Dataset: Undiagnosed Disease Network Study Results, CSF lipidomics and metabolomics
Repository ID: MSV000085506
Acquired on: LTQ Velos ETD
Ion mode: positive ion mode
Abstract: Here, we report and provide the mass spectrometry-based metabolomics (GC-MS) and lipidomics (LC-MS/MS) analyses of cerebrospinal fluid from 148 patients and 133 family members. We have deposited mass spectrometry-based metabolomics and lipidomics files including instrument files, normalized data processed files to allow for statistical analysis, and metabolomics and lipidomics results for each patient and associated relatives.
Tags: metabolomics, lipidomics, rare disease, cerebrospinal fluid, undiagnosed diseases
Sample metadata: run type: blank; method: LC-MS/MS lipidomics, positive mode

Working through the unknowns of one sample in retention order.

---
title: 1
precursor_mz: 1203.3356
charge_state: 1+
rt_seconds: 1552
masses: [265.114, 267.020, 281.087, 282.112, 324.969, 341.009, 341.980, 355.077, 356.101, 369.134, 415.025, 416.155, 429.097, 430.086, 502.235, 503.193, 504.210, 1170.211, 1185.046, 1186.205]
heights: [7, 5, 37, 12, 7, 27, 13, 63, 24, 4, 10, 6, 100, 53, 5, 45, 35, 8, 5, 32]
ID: Likely siloxane background ion. A better scan would help confirm this. (p = 0.93)

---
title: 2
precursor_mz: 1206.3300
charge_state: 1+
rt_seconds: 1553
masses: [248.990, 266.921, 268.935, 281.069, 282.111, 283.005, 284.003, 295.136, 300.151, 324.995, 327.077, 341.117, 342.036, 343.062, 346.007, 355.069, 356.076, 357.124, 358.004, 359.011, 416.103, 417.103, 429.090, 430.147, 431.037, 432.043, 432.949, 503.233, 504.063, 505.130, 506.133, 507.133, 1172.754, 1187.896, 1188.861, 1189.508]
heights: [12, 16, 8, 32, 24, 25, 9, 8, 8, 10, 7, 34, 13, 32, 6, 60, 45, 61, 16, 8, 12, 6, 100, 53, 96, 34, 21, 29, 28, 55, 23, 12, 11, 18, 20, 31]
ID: Likely siloxane background ion. A better scan would help confirm this. (p = 0.93)

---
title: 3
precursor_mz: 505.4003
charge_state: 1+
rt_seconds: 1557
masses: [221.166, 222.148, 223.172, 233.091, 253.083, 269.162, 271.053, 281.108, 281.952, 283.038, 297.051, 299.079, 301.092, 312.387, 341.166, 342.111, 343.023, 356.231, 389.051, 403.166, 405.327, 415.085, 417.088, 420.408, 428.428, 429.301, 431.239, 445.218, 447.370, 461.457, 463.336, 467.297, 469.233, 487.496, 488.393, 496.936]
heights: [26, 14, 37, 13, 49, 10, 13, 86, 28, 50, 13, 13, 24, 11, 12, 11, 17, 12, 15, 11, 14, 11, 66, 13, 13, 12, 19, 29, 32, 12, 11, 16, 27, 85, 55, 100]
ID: Tentative composition C30H53N2O4+. A better scan would help confirm this. Some main peaks are unassigned, so the spectrum may be mixed.

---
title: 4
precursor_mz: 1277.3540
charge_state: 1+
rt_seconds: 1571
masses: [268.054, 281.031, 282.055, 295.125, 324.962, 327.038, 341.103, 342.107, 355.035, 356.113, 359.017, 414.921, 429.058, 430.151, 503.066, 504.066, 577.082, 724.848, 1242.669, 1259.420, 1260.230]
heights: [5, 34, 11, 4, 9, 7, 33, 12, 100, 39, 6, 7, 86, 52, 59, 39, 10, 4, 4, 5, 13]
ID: Likely siloxane background ion. A better scan would help confirm this. (p = 0.93)

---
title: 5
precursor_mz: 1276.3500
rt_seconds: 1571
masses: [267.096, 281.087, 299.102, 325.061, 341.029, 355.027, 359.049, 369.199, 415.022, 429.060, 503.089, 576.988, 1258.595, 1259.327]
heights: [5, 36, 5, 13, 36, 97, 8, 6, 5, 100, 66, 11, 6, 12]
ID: Likely siloxane background ion. A better scan would help confirm this. (p = 0.91)

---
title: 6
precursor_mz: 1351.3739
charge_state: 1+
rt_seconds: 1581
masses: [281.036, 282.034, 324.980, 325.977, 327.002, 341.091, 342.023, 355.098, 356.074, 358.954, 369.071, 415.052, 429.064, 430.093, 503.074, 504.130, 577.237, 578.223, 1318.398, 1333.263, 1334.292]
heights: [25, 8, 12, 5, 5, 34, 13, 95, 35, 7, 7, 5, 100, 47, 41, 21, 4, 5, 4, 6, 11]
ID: Likely siloxane background ion. A better scan would help confirm this. (p = 0.93)

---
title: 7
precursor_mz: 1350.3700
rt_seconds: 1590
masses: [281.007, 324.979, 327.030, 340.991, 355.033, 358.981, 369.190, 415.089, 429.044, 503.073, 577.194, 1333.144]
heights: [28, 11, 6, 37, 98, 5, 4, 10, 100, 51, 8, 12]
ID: Likely siloxane background ion. A better scan would help confirm this. (p = 0.93)

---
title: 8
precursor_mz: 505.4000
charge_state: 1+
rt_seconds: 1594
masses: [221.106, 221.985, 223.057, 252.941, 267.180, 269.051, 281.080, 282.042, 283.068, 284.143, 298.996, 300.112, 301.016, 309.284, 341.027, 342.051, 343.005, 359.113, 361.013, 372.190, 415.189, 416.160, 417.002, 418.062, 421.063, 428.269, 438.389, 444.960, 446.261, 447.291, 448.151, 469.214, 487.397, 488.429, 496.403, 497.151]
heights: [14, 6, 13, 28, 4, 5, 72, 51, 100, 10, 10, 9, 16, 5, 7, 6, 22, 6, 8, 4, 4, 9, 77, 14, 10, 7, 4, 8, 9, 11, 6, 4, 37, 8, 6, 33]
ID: Tentative composition C30H53N2O4+. A better scan would help confirm this. Some main peaks are unassigned, so the spectrum may be mixed.

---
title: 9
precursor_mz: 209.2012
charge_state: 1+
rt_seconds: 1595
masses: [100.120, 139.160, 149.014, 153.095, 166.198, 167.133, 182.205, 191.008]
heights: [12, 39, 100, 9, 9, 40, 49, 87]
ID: Tentative composition C13H25N2+. A better scan would help confirm this. Some main peaks are unassigned, so the spectrum may be mixed.

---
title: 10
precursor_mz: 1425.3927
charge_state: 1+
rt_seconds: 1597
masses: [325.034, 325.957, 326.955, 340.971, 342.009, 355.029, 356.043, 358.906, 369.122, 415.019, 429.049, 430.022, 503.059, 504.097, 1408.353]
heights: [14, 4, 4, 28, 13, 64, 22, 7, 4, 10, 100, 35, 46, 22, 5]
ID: Likely siloxane background ion. A better scan would help confirm this. (p = 0.93)

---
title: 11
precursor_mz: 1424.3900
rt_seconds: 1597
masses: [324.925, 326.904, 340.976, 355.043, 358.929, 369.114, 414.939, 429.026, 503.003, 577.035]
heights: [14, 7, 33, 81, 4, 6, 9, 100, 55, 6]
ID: Likely siloxane background ion. A better scan would help confirm this. (p = 0.93)

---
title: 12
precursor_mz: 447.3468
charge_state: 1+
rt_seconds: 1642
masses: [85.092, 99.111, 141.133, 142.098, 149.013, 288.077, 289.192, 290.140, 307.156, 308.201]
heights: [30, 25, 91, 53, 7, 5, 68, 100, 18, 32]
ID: Tentative composition C28H47O4+. A better scan would help confirm this. Some main peaks are unassigned, so the spectrum may be mixed.

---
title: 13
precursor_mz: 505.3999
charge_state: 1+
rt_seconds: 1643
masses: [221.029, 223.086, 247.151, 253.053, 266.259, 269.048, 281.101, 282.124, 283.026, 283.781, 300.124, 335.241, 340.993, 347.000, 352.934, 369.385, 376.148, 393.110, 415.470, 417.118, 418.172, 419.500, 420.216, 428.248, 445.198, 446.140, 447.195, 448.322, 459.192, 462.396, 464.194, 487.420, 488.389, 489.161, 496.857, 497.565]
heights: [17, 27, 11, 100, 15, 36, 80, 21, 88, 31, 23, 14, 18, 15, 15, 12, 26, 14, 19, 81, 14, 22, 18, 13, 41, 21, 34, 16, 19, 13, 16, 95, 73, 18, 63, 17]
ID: Tentative composition C30H53N2O4+. A better scan would help confirm this. Some main peaks are unassigned, so the spectrum may be mixed.

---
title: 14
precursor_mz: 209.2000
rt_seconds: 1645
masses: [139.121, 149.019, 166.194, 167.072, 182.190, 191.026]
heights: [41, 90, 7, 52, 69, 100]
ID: Ion formula C13H25N2+; adduct and structure open. A better scan would help confirm this. Some main peaks are unassigned, so the spectrum may be mixed.

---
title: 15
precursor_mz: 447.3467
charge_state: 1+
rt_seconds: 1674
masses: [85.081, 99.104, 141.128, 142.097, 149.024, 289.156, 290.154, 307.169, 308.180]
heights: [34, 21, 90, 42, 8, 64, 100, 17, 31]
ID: Tentative composition C28H47O4+. Some main peaks are unassigned, so the spectrum may be mixed.
